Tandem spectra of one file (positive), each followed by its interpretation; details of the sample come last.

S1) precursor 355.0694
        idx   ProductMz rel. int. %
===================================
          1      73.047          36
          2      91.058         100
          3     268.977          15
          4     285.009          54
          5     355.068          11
Reads as siloxane background ion. Eluted at 0.1 min.

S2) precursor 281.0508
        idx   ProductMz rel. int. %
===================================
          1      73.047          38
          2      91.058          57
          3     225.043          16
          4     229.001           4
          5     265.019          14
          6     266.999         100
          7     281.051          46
Reads as siloxane background ion. Eluted at 0.1 min.

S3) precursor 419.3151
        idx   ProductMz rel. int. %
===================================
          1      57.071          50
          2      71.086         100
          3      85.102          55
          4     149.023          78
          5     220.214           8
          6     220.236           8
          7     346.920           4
Ion C26H43O4+, likely [M+H]+ of C26H42O4; structure open. Eluted at 0.1 min.
Candidates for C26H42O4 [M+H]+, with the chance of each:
- Diisononyl phthalate, CC(C)CCCCCCOC(=O)c1ccccc1C(=O)OCCCCCCC(C)C 30%
- Bis(3,5,5-trimethylhexyl) phthalate, CC(CCOC(=O)c1ccccc1C(=O)OCCC(C)CC(C)(C)C)CC(C)(C)C 5%
- bis(2,4-dimethylheptyl) benzene-1,2-dicarboxylate, CCCC(C)CC(C)COC(=O)c1ccccc1C(=O)OCC(C)CC(C)CCC 3%
- something else 62%
Peak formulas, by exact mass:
- 57.071 = C4H9+
- 71.086 = C5H11+
- 85.102 = C6H13+
- 149.023 = C8H5O3+

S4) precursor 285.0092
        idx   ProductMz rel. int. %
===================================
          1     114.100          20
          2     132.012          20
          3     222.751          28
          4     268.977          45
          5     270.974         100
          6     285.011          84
Reads as inorganic or metal-containing ion. Eluted at 0.2 min.

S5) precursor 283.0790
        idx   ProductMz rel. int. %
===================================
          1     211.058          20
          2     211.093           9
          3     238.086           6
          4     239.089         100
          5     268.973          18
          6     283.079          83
Composition C16H12NO4+; not identified further. The selected precursor is its M+1 isotope peak. Eluted at 0.4 min.

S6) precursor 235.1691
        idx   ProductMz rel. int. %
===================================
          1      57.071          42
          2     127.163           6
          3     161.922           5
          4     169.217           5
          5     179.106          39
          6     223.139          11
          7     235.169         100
[M+H]+ of C15H22O2; best candidate, uncertain: 3,5-Ditert-butyl-4-hydroxybenzaldehyde, CC(C)(C)c1cc(C=O)cc(C(C)(C)C)c1O. Eluted at 0.5 min.
Candidates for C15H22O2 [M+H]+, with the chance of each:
- 3,5-Ditert-butyl-4-hydroxybenzaldehyde, CC(C)(C)c1cc(C=O)cc(C(C)(C)C)c1O 53%
- 3,5-Di-tert-butylsalicylaldehyde, CC(C)(C)c1cc(C=O)c(O)c(C(C)(C)C)c1 8%
- something else 39%
Peak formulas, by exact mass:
- 57.071 = C4H9+
- 179.106 = C11H15O2+ (loss of C4H8)
- 235.169 = C15H23O2+ precursor

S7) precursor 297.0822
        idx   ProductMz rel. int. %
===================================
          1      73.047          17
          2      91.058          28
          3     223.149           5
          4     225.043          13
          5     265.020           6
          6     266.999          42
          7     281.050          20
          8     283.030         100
Likely iron adduct ion: FeC10H25O4S+. Eluted at 0.6 min.

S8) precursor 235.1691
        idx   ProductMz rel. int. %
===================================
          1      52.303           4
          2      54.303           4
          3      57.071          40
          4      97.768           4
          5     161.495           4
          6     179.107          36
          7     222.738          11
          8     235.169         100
[M+H]+ of C15H22O2, probably 3,5-Ditert-butyl-4-hydroxybenzaldehyde, CC(C)(C)c1cc(C=O)cc(C(C)(C)C)c1O. Eluted at 0.9 min.
Candidates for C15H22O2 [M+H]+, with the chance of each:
- 3,5-Ditert-butyl-4-hydroxybenzaldehyde, CC(C)(C)c1cc(C=O)cc(C(C)(C)C)c1O 88%
- 3,5-Di-tert-butylsalicylaldehyde, CC(C)(C)c1cc(C=O)c(O)c(C(C)(C)C)c1 6%
- something else 6%
Peak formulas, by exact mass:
- 57.071 = C4H9+ (*C(C)(C)C)
- 179.107 = C11H15O2+ (*c1cc(C=O)cc(C(C)(C)C)c1O)
- 235.169 = C15H23O2+ precursor

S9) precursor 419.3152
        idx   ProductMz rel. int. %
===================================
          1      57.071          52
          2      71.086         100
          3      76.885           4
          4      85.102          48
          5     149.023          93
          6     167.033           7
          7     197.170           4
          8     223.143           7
Ion C26H43O4+, likely [M+H]+ of C26H42O4; structure open. Eluted at 0.9 min.
Candidates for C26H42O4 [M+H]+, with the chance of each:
- Diisononyl phthalate, CC(C)CCCCCCOC(=O)c1ccccc1C(=O)OCCCCCCC(C)C 30%
- Bis(3,5,5-trimethylhexyl) phthalate, CC(CCOC(=O)c1ccccc1C(=O)OCCC(C)CC(C)(C)C)CC(C)(C)C 5%
- bis(2,4-dimethylheptyl) benzene-1,2-dicarboxylate, CCCC(C)CC(C)COC(=O)c1ccccc1C(=O)OCC(C)CC(C)CCC 3%
- something else 62%
Peak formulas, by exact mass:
- 57.071 = C4H9+
- 71.086 = C5H11+
- 85.102 = C6H13+
- 149.023 = C8H5O3+
- 167.033 = C8H7O4+

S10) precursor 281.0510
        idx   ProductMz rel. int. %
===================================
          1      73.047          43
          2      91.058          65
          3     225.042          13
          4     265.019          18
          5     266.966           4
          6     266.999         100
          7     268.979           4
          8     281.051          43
Reads as siloxane background ion. Eluted at 1.0 min.

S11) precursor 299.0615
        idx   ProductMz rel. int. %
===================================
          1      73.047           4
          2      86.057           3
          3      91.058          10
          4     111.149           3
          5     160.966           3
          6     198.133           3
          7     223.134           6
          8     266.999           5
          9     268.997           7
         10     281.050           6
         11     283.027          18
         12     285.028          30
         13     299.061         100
Reads as metal adduct ion. Eluted at 1.0 min.

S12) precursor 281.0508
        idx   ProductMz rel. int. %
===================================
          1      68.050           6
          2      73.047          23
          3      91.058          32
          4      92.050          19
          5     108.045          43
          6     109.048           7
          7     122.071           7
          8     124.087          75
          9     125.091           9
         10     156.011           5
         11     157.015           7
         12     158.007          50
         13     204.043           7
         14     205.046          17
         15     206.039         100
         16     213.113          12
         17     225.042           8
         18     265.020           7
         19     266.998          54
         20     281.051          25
Reads as siloxane background ion. A better scan would help confirm this. Eluted at 1.5 min.

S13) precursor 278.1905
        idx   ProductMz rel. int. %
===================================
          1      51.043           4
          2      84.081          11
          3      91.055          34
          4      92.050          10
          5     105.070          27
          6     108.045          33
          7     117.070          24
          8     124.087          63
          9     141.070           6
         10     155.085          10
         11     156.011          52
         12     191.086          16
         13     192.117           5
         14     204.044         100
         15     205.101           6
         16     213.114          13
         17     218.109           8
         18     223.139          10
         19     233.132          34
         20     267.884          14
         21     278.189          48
Composition C20H24N+; not identified further. Much of the strong signal is not assigned to this ion. Eluted at 1.5 min.

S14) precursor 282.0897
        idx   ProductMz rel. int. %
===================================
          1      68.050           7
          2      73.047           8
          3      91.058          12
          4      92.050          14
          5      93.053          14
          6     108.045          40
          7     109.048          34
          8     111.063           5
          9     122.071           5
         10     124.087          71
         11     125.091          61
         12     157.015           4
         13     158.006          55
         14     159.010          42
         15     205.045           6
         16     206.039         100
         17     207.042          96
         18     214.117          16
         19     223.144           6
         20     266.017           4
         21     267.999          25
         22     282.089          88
Small ions: 124.087 C6H10N3+, 108.045 C6H6NO+, 92.050 C6H6N+, 68.050 C4H6N+. Eluted at 1.5 min.

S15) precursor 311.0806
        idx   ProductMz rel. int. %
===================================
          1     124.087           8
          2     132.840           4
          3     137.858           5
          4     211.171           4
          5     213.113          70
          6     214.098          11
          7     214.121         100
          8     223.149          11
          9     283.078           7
Ranked ion formulas (unconfirmed): C12H15N4O4S+ (67% of fragment height). The first would be C12H14N4O4S as [M+H]+. Assuming C12H15N4O4S+: peaks explained: 214.098 C12H12N3O+, 213.113 C12H13N4+, 124.087 C6H10N3+. Eluted at 1.5 min.

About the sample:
MS platform: Q Exactive HF
Sample: run type: pooled QC
Data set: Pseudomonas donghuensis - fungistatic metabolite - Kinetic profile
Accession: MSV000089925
